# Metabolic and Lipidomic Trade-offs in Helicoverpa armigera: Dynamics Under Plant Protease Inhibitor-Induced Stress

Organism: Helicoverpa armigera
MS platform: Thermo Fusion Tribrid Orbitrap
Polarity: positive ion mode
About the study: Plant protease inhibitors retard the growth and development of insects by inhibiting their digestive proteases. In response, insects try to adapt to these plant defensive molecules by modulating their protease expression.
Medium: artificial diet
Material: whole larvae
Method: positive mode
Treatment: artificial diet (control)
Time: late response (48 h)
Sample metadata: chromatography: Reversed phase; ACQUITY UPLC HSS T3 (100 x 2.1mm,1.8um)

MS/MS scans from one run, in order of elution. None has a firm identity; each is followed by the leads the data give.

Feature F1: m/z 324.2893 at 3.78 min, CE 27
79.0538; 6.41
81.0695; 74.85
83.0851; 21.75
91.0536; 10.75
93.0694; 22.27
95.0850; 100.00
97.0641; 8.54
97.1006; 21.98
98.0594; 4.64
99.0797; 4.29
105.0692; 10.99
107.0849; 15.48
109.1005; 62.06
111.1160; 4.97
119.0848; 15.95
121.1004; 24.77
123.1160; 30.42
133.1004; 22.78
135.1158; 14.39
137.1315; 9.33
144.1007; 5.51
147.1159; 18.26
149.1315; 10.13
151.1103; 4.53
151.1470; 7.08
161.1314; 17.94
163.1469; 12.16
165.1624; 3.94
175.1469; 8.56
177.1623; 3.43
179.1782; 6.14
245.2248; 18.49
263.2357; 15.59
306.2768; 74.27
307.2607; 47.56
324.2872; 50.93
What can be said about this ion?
Ion C20H38NO2+, likely [M+H]+ of C20H37NO2; structure open. (p = 0.97).
Annotated peaks: m/z 324.2872 precursor; m/z 307.2607 C20H35O2+; m/z 306.2768 C20H36NO+; m/z 263.2357 C18H31O+; m/z 245.2248 C18H29+; m/z 179.1782 C13H23+; m/z 175.1469 C13H19+; m/z 163.1469 C12H19+; m/z 161.1314 C12H17+; m/z 151.1470 C11H19+; m/z 151.1103 C10H15O+; m/z 149.1315 C11H17+; m/z 147.1159 C11H15+; m/z 144.1007 C7H14NO2+; m/z 137.1315 C10H17+; m/z 135.1158 C10H15+; m/z 133.1004 C10H13+; m/z 123.1160 C9H15+; m/z 121.1004 C9H13+; m/z 119.0848 C9H11+; m/z 111.1160 C8H15+; m/z 109.1005 C8H13+; m/z 107.0849 C8H11+; m/z 105.0692 C8H9+; m/z 99.0797 C6H11O+; m/z 98.0594 C5H8NO+; m/z 97.1006 C7H13+; m/z 97.0641 C6H9O+; m/z 95.0850 C7H11+; m/z 93.0694 C7H9+; m/z 91.0536 C7H7+; m/z 83.0851 C6H11+; m/z 81.0695 C6H9+; m/z 79.0538 C6H7+

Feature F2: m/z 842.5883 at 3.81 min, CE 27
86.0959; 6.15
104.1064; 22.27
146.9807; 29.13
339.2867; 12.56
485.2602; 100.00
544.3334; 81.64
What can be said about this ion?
By mass alone: 104.1064 C5H14NO+, 86.0959 C5H12N+. Possible markers: 104.1064 (choline).

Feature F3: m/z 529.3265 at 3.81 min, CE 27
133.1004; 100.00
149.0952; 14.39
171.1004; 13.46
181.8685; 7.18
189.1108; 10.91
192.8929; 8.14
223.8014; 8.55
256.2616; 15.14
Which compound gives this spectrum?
Formula candidates: C30H45N2O6+ (score 0.67, explains 74%). If C30H45N2O6+: main product ions: 256.2616 C16H34NO+, 189.1108 C9H17O4+, 171.1004 C9H15O3+, 149.0952 C10H13O+, 133.1004 C10H13+.

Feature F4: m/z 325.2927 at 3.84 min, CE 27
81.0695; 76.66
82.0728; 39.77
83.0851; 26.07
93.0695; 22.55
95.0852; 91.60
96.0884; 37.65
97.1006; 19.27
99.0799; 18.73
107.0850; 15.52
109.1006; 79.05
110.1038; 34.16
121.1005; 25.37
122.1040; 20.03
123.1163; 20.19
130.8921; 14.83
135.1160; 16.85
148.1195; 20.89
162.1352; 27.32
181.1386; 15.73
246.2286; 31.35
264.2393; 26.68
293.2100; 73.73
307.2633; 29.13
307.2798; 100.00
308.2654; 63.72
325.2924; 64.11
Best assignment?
Ion formula C20H38NO2+; adduct and structure open. What was isolated is the M+1 isotope of that ion.

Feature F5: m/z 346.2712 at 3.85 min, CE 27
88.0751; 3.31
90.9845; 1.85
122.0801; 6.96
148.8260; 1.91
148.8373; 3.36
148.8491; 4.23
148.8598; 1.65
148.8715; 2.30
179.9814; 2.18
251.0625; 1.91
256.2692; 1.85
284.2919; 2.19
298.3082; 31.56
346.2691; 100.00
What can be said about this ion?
Ion formula C20H37NNaO2+; adduct and structure open. Another ion of the same compound would help confirm this.

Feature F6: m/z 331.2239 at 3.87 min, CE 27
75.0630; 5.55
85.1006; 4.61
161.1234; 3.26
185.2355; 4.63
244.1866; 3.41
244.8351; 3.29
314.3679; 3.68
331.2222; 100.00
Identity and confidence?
Ion formula C19H32NaO3+; adduct and structure open. Another ion of the same compound would help confirm this.

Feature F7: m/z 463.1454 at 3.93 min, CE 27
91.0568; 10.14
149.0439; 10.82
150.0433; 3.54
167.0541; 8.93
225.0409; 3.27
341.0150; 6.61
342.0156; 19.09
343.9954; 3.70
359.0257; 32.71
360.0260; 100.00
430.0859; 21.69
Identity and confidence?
Likely siloxane background ion. This scan alone may not settle the call. (p = 0.93)

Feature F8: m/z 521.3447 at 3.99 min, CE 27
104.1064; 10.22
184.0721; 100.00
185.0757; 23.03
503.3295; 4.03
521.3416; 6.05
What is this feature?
Tentatively the lipid LPC 18:2 (C26H50NO7P, [M+H]+). What was isolated is the M+1 isotope of that ion. (p = 0.55)
